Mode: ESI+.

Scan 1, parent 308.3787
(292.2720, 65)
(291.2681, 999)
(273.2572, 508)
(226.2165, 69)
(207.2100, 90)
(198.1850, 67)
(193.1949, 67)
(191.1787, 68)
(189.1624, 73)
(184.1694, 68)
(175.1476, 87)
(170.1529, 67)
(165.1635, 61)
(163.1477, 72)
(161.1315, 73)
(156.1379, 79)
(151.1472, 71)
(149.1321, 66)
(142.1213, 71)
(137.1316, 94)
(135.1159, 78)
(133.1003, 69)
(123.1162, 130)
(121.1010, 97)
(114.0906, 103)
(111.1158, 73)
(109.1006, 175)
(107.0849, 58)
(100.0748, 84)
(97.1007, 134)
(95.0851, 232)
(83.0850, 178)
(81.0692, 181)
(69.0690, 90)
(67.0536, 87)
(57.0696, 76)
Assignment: Fragments with one fitting formula: 107.0849 C8H11+, 97.1007 C7H13+, 95.0851 C7H11+, 83.0850 C6H11+, 81.0692 C6H9+, 69.0690 C5H9+, 67.0536 C5H7+, 57.0696 C4H9+. Observed at 4.7 min.

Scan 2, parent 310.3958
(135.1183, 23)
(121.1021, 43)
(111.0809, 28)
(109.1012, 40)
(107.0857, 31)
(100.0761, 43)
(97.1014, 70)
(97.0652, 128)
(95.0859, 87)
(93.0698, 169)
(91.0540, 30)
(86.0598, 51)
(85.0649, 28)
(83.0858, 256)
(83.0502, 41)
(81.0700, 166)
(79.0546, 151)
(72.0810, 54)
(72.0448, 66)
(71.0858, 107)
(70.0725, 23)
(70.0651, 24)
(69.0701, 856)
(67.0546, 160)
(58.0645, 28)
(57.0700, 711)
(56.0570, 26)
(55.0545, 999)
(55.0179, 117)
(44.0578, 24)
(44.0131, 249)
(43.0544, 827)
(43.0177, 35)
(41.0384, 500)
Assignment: Fragments with one fitting formula: 97.1014 C7H13+, 97.0652 C6H9O+, 95.0859 C7H11+, 93.0698 C7H9+, 86.0598 C4H8NO+, 83.0858 C6H11+, 81.0700 C6H9+, 79.0546 C6H7+, 72.0810 C4H10N+, 72.0448 C3H6NO+, 71.0858 C5H11+, 69.0701 C5H9+, 67.0546 C5H7+, 57.0700 C4H9+, 55.0545 C4H7+, 55.0179 C3H3O+, 43.0544 C3H7+, 41.0384 C3H5+. Observed at 5.3 min.

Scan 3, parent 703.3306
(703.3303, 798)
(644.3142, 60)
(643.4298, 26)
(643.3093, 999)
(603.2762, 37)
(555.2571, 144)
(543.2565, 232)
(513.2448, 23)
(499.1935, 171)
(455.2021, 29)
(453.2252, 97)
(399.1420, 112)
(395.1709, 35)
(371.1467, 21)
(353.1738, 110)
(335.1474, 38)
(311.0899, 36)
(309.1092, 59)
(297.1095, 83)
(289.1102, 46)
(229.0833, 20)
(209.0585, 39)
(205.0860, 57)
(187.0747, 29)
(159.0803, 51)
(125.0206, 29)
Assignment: Tentative composition C35H52NaO13+. Observed at 5.1 min.
Annotated peaks: 159.0803: C11H11O+; 205.0860: C12H13O3+; 289.1102: C9H21O10+; 499.1935: C25H32NaO9+; 555.2571: C29H40NaO9+; 703.3303: C35H52NaO13+ (precursor)

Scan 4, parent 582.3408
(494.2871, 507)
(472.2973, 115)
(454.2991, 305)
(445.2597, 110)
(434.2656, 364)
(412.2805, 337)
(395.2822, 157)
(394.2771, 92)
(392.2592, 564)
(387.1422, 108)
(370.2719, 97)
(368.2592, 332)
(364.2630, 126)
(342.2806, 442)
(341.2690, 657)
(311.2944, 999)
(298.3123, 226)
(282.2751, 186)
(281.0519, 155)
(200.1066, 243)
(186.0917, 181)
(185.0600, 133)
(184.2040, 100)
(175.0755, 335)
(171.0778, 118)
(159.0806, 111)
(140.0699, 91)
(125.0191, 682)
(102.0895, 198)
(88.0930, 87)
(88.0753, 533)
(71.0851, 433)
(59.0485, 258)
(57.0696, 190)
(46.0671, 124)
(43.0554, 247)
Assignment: Fragments with one fitting formula: 88.0753 C4H10NO+, 71.0851 C5H11+, 59.0485 C3H7O+, 57.0696 C4H9+. Observed at 5.8 min.

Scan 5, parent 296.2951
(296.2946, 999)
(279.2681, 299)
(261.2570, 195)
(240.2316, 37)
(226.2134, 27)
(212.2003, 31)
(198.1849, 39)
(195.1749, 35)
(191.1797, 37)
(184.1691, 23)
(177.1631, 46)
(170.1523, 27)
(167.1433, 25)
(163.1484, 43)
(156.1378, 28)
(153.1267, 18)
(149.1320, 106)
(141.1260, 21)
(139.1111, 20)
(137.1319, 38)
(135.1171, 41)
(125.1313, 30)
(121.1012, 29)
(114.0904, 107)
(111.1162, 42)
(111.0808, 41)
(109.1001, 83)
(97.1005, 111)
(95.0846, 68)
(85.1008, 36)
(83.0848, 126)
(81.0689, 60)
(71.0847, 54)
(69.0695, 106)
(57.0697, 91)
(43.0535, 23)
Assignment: A weak lead: FA 19:1 amide, C19H37NO, [M+H]+. Observed at 4.8 min.
Annotated peaks: 43.0535: C3H7+; 57.0697: C4H9+; 69.0695: C5H9+; 71.0847: C5H11+; 81.0689: C6H9+; 83.0848: C6H11+; 85.1008: C6H13+; 95.0846: C7H11+; 97.1005: C7H13+; 109.1001: C8H13+; 111.0808: C7H11O+; 111.1162: C8H15+; 114.0904: C6H12NO+; 121.1012: C9H13+; 125.1313: C9H17+; 135.1171: C10H15+; 137.1319: C10H17+; 139.1111: C9H15O+; 141.1260: C9H17O+; 149.1320: C11H17+; 153.1267: C10H17O+; 156.1378: C9H18NO+; 167.1433: C11H19O+; 170.1523: C10H20NO+; 184.1691: C11H22NO+; 195.1749: C13H23O+; 198.1849: C12H24NO+; 212.2003: C13H26NO+; 240.2316: C15H30NO+; 261.2570: C19H33+; 279.2681: C19H35O+; 296.2946: C19H38NO+ (precursor)

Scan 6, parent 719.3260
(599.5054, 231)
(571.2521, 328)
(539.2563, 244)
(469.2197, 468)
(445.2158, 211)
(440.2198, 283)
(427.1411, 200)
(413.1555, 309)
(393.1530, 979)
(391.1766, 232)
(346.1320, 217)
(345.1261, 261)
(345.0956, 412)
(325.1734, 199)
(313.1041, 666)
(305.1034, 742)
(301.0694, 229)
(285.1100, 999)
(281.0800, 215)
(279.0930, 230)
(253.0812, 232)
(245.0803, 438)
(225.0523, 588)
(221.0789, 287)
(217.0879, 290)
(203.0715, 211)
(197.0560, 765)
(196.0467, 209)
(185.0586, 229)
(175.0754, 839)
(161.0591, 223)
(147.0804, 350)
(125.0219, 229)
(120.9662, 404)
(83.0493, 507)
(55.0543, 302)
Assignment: Tentative composition C35H52NaO14+. A better scan would help confirm this. Observed at 4.7 min.
Annotated peaks: 55.0543: C4H7+; 83.0493: C5H7O+; 125.0219: C6H5O3+; 147.0804: C10H11O+; 161.0591: C10H9O2+; 175.0754: C11H11O2+; 185.0586: C12H9O2+; 197.0560: C11H10NaO2+; 225.0523: C12H10NaO3+; 245.0803: C14H13O4+; 253.0812: C14H14NaO3+; 305.1034: C16H17O6+; 391.1766: C21H27O7+; 440.2198: C26H32O6+•; 445.2158: C23H34NaO7+; 539.2563: C29H40NaO8+; 571.2521: C29H40NaO10+

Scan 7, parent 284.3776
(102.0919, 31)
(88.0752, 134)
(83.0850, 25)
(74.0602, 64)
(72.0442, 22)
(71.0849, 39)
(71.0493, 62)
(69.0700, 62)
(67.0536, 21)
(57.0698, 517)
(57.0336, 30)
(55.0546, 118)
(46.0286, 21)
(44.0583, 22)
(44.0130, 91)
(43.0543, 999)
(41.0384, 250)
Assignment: Fragments with one fitting formula: 74.0602 C3H8NO+, 69.0700 C5H9+, 57.0698 C4H9+, 55.0546 C4H7+, 43.0543 C3H7+, 41.0384 C3H5+. Observed at 5.0 min.

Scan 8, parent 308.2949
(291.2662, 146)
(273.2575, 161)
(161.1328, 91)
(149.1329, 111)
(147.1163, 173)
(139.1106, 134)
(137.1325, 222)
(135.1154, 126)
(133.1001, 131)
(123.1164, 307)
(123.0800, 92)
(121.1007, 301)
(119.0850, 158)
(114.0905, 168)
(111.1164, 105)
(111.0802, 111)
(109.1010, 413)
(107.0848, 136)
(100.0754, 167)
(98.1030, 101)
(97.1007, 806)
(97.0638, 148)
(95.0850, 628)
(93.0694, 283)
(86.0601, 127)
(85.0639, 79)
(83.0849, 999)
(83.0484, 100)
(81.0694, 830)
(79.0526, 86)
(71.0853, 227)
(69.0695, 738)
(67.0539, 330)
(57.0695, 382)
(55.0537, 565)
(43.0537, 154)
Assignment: A weak lead: FA 20:2 amide, C20H37NO, [M+H]+. Observed at 4.7 min.
Annotated peaks: 43.0537: C3H7+; 55.0537: C4H7+; 57.0695: C4H9+; 67.0539: C5H7+; 69.0695: C5H9+; 71.0853: C5H11+; 81.0694: C6H9+; 83.0484: C5H7O+; 83.0849: C6H11+; 85.0639: C5H9O+; 86.0601: C4H8NO+; 93.0694: C7H9+; 95.0850: C7H11+; 97.0638: C6H9O+; 97.1007: C7H13+; 100.0754: C5H10NO+; 107.0848: C8H11+; 109.1010: C8H13+; 111.0802: C7H11O+; 111.1164: C8H15+; 114.0905: C6H12NO+; 119.0850: C9H11+; 121.1007: C9H13+; 123.0800: C8H11O+; 123.1164: C9H15+; 133.1001: C10H13+; 135.1154: C10H15+; 137.1325: C10H17+; 139.1106: C9H15O+; 147.1163: C11H15+; 149.1329: C11H17+; 161.1328: C12H17+; 273.2575: C20H33+; 291.2662: C20H35O+

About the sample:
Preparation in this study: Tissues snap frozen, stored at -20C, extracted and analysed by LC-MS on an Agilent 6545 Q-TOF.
Run details: run type: standard; material: nortrilobolide
Project: Thapsia Chemical Defense
MassIVE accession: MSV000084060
